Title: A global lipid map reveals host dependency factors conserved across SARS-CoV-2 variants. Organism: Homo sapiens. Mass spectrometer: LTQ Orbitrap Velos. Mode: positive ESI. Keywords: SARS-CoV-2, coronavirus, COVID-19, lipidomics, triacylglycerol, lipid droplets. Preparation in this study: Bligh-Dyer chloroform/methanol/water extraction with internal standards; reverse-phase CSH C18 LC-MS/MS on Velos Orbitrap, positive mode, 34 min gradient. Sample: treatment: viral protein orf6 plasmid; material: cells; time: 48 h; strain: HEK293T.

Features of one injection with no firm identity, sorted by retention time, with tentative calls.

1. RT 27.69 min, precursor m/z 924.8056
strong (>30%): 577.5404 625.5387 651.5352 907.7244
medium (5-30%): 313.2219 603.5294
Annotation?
Composition C59H106NO6+; not identified further.

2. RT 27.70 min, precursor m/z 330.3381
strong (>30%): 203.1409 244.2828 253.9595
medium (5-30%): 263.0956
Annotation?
Composition C20H44NO2+; not identified further. Some main peaks are unassigned, so the spectrum may be mixed.

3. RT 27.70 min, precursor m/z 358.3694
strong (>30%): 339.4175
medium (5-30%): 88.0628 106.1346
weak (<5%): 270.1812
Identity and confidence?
Tentative composition C22H48NO2+.

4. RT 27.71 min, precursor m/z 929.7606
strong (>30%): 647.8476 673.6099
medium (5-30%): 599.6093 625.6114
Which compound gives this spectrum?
Composition C59H102NaO6+; not identified further. A better scan would help confirm this.

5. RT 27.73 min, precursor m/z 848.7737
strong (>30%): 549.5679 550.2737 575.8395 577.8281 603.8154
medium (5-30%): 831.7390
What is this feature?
Tentative composition C53H102NO6+. Some main peaks are unassigned, so the spectrum may be mixed.

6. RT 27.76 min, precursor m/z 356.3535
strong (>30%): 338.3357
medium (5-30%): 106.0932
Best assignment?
Composition C22H46NO2+; not identified further. Some main peaks are unassigned, so the spectrum may be mixed.

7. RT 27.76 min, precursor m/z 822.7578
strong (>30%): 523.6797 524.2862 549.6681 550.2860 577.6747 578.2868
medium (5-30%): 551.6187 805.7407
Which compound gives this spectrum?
Tentative composition C51H100NO6+. A better scan would help confirm this.

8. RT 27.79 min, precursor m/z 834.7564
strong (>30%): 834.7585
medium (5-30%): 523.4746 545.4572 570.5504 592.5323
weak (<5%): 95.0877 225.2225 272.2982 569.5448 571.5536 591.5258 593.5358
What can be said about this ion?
Tentative composition C52H100NO6+. A better scan would help confirm this.

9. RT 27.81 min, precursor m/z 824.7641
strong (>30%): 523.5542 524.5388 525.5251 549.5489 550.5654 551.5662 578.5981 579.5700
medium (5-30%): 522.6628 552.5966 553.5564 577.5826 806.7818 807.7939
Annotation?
Tentative composition C51H100NO6+. What was isolated is the M+2 isotope of that ion.

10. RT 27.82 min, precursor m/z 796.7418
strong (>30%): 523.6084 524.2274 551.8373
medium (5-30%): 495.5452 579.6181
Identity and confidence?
Tentative composition C49H98NO6+. Some main peaks are unassigned, so the spectrum may be mixed.

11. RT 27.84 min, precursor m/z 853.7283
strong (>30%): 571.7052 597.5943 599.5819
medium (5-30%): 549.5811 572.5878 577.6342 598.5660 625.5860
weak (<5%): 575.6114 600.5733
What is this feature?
Composition C53H98NaO6+; not identified further. A better scan would help confirm this.

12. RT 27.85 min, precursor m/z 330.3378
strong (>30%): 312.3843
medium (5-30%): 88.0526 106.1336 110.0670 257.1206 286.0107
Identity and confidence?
Tentative composition C20H44NO2+. Some main peaks are unassigned, so the spectrum may be mixed.

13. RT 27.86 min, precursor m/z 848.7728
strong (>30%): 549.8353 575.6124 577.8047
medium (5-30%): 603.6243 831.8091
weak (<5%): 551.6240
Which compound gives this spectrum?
Tentative composition C53H102NO6+. Some main peaks are unassigned, so the spectrum may be mixed.

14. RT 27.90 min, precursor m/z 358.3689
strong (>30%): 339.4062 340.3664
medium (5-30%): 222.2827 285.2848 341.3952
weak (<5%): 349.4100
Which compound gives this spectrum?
Composition C22H48NO2+; not identified further. A better scan would help confirm this.

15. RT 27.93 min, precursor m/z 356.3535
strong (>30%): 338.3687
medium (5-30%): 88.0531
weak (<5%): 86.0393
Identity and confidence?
Composition C22H46NO2+; not identified further. Some main peaks are unassigned, so the spectrum may be mixed.

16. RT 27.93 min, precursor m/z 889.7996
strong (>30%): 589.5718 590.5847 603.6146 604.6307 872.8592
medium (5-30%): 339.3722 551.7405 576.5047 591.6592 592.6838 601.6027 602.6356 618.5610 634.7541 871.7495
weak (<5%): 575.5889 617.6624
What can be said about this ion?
Tentative composition C55H105N2O6+. This ion alone may not settle the call.

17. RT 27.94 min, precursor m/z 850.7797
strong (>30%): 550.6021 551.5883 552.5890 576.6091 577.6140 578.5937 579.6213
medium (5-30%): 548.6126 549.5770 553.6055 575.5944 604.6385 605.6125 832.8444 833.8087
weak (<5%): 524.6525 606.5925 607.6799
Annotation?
Tentative composition C53H102NO6+. What was isolated is the M+2 isotope of that ion.

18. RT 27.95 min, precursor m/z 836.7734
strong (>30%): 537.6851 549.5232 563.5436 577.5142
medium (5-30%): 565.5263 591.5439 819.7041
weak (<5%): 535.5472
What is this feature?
Tentative composition C52H102NO6+.

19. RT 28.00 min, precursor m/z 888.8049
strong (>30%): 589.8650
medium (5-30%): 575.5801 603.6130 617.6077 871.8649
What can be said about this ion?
Tentative composition C56H106NO6+. Some main peaks are unassigned, so the spectrum may be mixed.
